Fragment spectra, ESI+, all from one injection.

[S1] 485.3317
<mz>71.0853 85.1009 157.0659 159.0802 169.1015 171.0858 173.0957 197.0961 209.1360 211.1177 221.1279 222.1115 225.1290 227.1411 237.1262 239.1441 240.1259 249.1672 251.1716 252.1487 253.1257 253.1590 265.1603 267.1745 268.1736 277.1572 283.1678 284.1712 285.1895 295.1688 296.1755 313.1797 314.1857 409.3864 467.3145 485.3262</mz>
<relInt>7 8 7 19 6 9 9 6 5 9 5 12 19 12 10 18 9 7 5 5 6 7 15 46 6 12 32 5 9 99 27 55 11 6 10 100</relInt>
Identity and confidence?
Low-mass fragments fit 85.1009 C6H13+, 71.0853 C5H11+. Eluted at 529 s.

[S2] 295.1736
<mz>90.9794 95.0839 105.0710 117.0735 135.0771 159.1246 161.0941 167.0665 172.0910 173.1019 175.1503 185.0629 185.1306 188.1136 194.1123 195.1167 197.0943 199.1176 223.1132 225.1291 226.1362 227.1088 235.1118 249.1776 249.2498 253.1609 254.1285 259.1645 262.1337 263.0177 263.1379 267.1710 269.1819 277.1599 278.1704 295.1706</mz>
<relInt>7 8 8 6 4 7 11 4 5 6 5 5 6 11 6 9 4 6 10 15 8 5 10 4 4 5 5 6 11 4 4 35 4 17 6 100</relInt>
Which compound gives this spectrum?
Mass differences fit C2H2O to 253.1609, C5H8 to 227.1088. Eluted at 516 s.

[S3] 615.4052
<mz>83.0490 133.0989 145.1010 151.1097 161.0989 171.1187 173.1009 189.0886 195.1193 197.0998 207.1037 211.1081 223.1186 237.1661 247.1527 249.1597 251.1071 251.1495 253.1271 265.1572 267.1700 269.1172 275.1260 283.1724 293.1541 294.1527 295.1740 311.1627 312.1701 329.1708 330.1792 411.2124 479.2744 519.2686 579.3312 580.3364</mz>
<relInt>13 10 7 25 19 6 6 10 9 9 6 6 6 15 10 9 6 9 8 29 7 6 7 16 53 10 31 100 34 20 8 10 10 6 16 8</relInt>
<assignment>"C5H7O+" "" "C11H13+" "C10H15O+" "" "" "" "C12H13O2+" "" "" "" "" "" "C18H21+" "C12H23O5+" "" "C17H15O2+" "" "" "C19H21O+" "" "C17H17O3+" "C16H19O4+" "" "C20H21O2+" "" "" "C20H23O3+" "" "C20H25O4+" "" "C25H31O5+" "C30H39O5+" "" "" ""</assignment>
What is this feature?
Ion formula probably C40H55O5+. Another ion of the same compound would help confirm this. Eluted at 517 s.

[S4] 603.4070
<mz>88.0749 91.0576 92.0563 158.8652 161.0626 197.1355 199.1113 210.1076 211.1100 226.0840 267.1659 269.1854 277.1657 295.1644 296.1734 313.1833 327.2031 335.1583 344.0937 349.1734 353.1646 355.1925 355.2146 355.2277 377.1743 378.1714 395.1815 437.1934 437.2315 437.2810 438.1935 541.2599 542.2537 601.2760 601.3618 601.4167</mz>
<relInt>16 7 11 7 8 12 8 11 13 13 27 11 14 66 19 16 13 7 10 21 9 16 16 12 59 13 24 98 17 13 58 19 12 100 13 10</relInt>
<assignment>"C4H10NO+" "" "" "" "" "" "C14H15O+" "" "C15H15O+" "C14H12NO2+" "" "C14H25N2O3+" "C13H25O6+" "" "" "" "" "C17H23N2O5+" "" "C18H25N2O5+" "" "C22H27O4+" "" "C23H31O3+" "C19H25N2O6+" "" "C19H27N2O7+" "" "C22H33N2O7+" "" "" "" "" "" "" ""</assignment>
Which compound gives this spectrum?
Ion formula probably C34H55N2O7+. Another ion of the same compound would help confirm this. Eluted at 505 s.

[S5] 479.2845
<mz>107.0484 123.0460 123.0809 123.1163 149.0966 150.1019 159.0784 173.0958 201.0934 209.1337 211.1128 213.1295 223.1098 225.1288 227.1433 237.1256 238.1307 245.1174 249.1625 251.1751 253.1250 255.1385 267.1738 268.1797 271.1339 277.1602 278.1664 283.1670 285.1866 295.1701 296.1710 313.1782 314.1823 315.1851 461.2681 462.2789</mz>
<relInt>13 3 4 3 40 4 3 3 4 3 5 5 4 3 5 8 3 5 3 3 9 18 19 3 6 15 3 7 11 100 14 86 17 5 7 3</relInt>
<assignment>"C7H7O+" "" "C8H11O+" "" "C10H13O+" "" "" "" "" "" "C15H15O+" "" "" "" "C16H19O+" "C17H17O+" "" "C15H17O3+" "" "" "" "C17H19O2+" "C19H23O+" "" "C17H19O3+" "C20H21O+" "" "C19H23O2+" "C19H25O2+" "" "" "C20H25O3+" "" "" "C30H37O4+ (H2O lost)" ""</assignment>
What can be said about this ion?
Likely formula C30H38O5 ([M+H]+, ion C30H39O5+). Likely class: Prenol lipids. Eluted at 498 s.

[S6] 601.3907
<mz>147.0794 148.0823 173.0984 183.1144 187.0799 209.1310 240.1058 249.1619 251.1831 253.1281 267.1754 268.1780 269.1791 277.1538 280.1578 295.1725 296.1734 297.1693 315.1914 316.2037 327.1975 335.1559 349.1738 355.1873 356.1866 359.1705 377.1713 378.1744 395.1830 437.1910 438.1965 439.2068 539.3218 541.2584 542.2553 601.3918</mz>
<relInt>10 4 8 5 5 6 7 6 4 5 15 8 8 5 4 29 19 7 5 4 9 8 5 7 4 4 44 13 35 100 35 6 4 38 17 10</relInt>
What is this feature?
Ion formula probably C34H53N2O7+. Another ion of the same compound would help confirm this. Eluted at 513 s.

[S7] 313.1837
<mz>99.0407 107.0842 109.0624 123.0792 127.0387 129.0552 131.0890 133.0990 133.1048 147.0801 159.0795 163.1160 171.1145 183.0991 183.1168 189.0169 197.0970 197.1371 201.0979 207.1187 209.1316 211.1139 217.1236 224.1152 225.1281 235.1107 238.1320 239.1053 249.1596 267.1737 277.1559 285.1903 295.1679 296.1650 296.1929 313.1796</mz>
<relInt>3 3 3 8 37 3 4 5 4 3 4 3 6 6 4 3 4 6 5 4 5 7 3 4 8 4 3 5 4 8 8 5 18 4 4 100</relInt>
<assignment>"" "C8H11+" "" "C8H11O+" "C6H7O3+" "C6H9O3+" "" "C10H13+" "" "C10H11O+" "C11H11O+" "" "C13H15+" "C10H15O3+" "C14H15+" "" "C14H13O+" "" "" "C16H15+" "C16H17+" "" "C14H17O2+ (C6H8O lost)" "" "C16H17O+ (C4H8O2 lost)" "C17H15O+ (C3H10O2 lost)" "" "C16H15O2+ (C4H10O lost)" "" "C19H23O+ (CH2O2 lost)" "C20H21O+ (2 H2O lost)" "" "" "" "" "precursor"</assignment>
What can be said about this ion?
Ion formula probably C20H25O3+. Eluted at 538 s.

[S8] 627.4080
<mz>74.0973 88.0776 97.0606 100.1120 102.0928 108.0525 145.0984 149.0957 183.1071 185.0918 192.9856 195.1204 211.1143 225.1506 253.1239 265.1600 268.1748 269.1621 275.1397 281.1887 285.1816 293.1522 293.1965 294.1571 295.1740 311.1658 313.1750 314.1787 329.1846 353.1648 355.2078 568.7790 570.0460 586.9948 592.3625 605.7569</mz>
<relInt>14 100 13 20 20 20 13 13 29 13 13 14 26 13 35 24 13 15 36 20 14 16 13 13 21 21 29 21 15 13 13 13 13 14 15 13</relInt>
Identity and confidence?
Low-mass fragments fit 102.0928 C5H12NO+, 100.1120 C6H14N+, 74.0973 C4H12N+. Eluted at 537 s.

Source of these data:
Source given for the study: eudicotyledons
Acquired on: Maxis II q-TOF
Preparation in this study: Plant extracts analysed on a Maxis II q-TOF with MS2 acquisition; solvent blanks and pooled QC injections interspersed.
Study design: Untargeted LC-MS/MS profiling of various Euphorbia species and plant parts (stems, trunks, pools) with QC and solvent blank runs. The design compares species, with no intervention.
Material: stem
Dataset: Various plant parts
Accession: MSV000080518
